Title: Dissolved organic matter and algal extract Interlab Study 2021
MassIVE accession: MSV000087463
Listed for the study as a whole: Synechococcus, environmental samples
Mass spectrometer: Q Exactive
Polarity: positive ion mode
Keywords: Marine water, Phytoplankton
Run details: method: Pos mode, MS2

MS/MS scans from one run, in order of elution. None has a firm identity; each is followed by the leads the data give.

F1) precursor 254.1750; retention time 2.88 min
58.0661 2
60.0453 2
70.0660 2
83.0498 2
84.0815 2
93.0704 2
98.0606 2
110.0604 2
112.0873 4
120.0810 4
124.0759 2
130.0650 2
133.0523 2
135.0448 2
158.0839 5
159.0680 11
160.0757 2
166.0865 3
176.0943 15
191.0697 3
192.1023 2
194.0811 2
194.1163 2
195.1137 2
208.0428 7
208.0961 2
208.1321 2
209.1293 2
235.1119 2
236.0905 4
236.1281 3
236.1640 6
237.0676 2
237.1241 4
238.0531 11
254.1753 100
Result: The ion is C14H24NO3+. This scan alone may not settle the call.

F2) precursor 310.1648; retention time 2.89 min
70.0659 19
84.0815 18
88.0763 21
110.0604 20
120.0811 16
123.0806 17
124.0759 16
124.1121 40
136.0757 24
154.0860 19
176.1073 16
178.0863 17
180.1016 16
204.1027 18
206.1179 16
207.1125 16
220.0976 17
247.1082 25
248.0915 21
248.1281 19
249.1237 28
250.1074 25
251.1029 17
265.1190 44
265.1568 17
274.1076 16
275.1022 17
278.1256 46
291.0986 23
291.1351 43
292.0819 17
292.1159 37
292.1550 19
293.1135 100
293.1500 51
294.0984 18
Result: Losses from the precursor: H2O to 292.1550. Small ions: 124.1121 C8H14N+, 124.0759 C7H10NO+, 120.0811 C8H10N+, 110.0604 C6H8NO+, 88.0763 C4H10NO+, 84.0815 C5H10N+, 70.0659 C4H8N+.

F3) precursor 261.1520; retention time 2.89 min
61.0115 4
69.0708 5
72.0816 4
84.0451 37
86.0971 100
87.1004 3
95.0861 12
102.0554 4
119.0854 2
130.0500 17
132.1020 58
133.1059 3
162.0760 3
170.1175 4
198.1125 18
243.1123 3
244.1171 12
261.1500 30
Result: Small ions: 95.0861 C7H11+.

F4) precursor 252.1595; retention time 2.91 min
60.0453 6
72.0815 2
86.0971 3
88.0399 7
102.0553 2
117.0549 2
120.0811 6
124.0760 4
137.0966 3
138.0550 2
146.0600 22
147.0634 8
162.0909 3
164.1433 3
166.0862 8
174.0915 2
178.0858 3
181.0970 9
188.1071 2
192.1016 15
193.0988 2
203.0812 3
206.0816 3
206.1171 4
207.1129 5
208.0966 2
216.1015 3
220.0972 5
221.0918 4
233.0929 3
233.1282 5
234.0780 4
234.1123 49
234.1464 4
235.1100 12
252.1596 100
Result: The ion is C14H22NO3+. Another ion of the same compound would help confirm this.

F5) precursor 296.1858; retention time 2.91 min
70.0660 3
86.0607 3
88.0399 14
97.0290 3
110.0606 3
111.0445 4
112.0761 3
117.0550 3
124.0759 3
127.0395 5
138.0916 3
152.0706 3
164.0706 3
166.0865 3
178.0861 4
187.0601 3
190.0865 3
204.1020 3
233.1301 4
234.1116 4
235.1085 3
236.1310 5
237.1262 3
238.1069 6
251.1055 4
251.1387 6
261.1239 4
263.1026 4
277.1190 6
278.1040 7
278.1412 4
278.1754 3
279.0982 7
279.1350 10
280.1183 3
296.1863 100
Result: The ion is C16H26NO4+. This scan alone may not settle the call.

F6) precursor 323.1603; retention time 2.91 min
70.0659 6 C4H8N+
71.0499 5 C4H7O+
84.0454 5 C4H6NO+
84.0815 4 C5H10N+
98.0607 4 C5H8NO+
109.0654 3 C7H9O+
110.0606 5 C6H8NO+
120.0808 5 C8H10N+
124.0760 4 C7H10NO+
126.0553 6 C6H8NO2+
136.0759 6 C8H10NO+
138.0550 13 C7H8NO2+
144.0655 3 C6H10NO3+
152.0708 3 C8H10NO2+
166.0977 4
168.0661 4 C8H10NO3+
188.1073 3 C12H14NO+
216.1021 4 C13H14NO2+
232.0970 4 C13H14NO3+
234.1131 4 C13H16NO3+
249.1230 3
259.1072 4
260.0902 5
261.1235 9 C14H17N2O3+
262.1078 4 C14H16NO4+
263.1040 4 C13H15N2O4+
277.1189 10 C14H17N2O4+
278.1040 4 C14H16NO5+
279.1345 6 C14H19N2O4+
287.1017 4
305.1134 23
305.1503 13 C16H21N2O4+
306.0988 11
306.1380 6
307.1287 5 C15H19N2O5+
323.1625 100 C16H23N2O5+ (precursor)
Result: Best ion formula, uncertain: C16H23N2O5+. Estimated probability 0.82.

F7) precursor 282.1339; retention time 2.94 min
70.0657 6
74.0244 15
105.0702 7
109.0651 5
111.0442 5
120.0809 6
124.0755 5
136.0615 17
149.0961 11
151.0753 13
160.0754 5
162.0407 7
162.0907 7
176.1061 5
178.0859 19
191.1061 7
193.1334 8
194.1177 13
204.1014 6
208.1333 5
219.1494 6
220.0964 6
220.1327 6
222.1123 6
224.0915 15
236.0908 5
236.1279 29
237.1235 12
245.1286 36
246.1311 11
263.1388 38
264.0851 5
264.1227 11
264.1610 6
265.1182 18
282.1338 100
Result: C14H20NO5+; most likely C14H19NO5 as [M+H]+. No structure assigned.

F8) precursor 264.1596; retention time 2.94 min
72.0816 1 C4H10N+
84.0450 2 C4H6NO+
84.0813 1 C5H10N+
86.0973 3 C5H12N+
110.0606 2 C6H8NO+
120.0810 1 C8H10N+
124.0759 2 C7H10NO+
126.0552 2 C6H8NO2+
129.0104 1
131.0074 1
136.0758 2 C8H10NO+
162.0912 1 C10H12NO+
169.0495 1
176.1067 2 C11H14NO+
190.0865 2 C11H12NO2+
190.1230 2 C12H16NO+
196.0968 3 C10H14NO3+
202.1229 2 C13H16NO+
203.1179 2
204.1018 3 C12H14NO2+
204.1382 1 C13H18NO+
218.1180 4 C13H16NO2+
219.1130 5
219.1500 2
220.0968 2 C12H14NO3+
220.1328 3
221.1291 1
229.0975 2
232.0969 1
245.1277 3
246.1116 9
246.1492 3 C15H20NO2+
247.1085 11
247.1443 5
248.1292 1 C14H18NO3+
264.1597 100 C15H22NO3+ (precursor)
Result: Best ion formula, uncertain: C15H22NO3+. Estimated probability 0.88.

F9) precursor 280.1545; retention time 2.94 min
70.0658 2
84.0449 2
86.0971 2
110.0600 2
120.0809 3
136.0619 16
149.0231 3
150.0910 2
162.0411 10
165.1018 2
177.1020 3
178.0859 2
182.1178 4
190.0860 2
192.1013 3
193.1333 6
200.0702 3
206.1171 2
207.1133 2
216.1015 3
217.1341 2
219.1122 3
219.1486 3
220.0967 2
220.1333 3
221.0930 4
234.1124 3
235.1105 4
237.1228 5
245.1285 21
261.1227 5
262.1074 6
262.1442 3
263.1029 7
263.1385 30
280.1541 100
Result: Best ion formula, uncertain: C15H22NO4+. This scan alone may not settle the call.

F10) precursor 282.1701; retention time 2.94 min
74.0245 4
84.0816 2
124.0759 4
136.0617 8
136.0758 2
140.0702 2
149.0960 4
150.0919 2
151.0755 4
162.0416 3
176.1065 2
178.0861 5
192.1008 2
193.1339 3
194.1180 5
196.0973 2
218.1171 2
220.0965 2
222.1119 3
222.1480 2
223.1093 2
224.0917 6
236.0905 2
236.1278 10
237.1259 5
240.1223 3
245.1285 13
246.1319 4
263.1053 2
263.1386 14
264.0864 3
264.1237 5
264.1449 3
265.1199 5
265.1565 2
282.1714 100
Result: Best ion formula, uncertain: C15H24NO4+.

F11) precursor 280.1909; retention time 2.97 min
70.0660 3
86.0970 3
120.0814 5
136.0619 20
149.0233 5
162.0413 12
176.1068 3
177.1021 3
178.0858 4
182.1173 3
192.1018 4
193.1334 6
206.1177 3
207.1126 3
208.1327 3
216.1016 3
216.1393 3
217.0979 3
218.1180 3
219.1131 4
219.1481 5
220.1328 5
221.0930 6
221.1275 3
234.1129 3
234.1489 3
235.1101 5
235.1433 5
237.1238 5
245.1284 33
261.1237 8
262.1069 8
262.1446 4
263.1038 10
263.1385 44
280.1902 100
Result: Best ion formula, uncertain: C16H26NO3+.

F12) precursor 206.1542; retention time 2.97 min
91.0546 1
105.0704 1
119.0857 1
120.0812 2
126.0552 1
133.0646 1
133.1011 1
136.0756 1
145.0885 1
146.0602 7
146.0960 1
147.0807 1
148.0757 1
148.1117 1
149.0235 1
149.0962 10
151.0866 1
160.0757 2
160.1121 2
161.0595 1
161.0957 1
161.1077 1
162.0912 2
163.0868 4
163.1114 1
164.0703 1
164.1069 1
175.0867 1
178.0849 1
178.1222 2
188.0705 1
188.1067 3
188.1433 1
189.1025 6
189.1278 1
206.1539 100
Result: C13H20NO+; most likely C13H19NO as [M+H]+. No structure assigned.

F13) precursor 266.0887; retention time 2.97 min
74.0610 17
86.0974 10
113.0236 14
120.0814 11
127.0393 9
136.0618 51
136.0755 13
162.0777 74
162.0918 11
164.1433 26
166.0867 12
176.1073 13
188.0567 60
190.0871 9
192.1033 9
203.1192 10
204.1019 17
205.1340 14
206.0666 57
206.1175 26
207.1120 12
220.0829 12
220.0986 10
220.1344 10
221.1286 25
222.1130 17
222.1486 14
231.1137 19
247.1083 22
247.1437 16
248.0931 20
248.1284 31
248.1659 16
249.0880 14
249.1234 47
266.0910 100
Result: Losses from the precursor: CH2O2 to 220.0829. Small ions: 162.0777 C7H8N5+, 127.0393 C6H7O3+, 120.0814 C8H10N+, 113.0236 C5H5O3+.

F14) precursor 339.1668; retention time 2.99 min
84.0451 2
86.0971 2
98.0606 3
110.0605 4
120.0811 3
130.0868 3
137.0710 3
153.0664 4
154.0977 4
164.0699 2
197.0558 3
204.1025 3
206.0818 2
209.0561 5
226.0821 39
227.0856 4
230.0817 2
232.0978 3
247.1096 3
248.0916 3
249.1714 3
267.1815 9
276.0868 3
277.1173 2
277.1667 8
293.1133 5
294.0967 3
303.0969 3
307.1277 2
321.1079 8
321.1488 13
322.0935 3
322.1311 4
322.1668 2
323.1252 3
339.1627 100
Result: Small ions: 154.0977 C7H12N3O+, 153.0664 C7H9N2O2+, 130.0868 C6H12NO2+, 120.0811 C8H10N+, 110.0605 C6H8NO+, 98.0606 C5H8NO+, 86.0971 C5H12N+, 84.0451 C4H6NO+.

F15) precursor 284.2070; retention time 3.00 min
70.0658 7
83.0499 4
84.0815 4
87.0445 3
89.0603 80 C4H9O2+
90.0638 3
95.0497 3
107.0861 3
110.0605 4
112.0762 3
124.0758 3
128.0708 3
133.0860 53
136.0758 5
137.0597 3
150.0917 3
151.0965 6 C6H15O4+
166.0860 3
177.1125 9
178.0863 4
179.0707 3
195.1223 4
196.0970 4
210.1135 3
220.0970 4
221.0799 3
222.1125 3
238.1075 3
238.1443 3
239.1488 100 C10H23O6+
240.1527 8
248.0922 3
266.0997 6
266.1399 6
266.1756 9
267.1359 6
Result: [M+NH4]+ of C12H26O6; best candidate, uncertain: 3,6,9,12,15-Pentaoxaheptadecan-1-ol, CCOCCOCCOCCOCCOCCO. Likely class: Organooxygen compounds. Estimated probability 0.52.
Structure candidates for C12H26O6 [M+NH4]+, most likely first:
0.52 3,6,9,12,15-Pentaoxaheptadecan-1-ol, CCOCCOCCOCCOCCOCCO
0.48 not listed

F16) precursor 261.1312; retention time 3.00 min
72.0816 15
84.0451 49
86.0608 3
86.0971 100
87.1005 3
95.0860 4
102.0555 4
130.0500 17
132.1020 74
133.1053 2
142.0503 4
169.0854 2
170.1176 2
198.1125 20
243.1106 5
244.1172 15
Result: Small ions: 86.0971 C5H12N+, 84.0451 C4H6NO+, 72.0816 C4H10N+.
